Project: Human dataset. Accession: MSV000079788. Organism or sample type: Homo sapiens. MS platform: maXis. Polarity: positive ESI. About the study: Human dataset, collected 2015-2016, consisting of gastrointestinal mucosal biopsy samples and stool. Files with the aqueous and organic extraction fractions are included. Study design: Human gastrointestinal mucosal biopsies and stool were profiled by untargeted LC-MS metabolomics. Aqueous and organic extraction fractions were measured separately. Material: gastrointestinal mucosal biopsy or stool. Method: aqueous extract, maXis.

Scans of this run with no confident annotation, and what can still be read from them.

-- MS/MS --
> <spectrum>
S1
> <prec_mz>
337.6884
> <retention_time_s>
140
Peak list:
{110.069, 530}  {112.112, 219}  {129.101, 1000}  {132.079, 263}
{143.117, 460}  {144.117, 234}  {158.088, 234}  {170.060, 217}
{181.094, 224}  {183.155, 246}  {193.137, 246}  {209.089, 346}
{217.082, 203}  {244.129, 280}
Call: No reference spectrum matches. No confident formula. Fragments with one fitting formula: 112.112 C7H14N+.

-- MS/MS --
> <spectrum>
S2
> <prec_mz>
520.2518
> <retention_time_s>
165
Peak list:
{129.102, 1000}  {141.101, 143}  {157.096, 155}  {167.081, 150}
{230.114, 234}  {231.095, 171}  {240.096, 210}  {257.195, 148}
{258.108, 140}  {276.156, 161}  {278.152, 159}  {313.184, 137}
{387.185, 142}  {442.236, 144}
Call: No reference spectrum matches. No confident formula.

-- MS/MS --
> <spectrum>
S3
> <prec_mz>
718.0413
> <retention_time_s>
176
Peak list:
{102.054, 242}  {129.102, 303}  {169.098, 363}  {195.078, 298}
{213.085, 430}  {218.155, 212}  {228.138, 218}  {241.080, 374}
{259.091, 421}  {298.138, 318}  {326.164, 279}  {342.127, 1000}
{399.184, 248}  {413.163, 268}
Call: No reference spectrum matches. No confident formula. Fragments with one fitting formula: 102.054 C4H8NO2+.
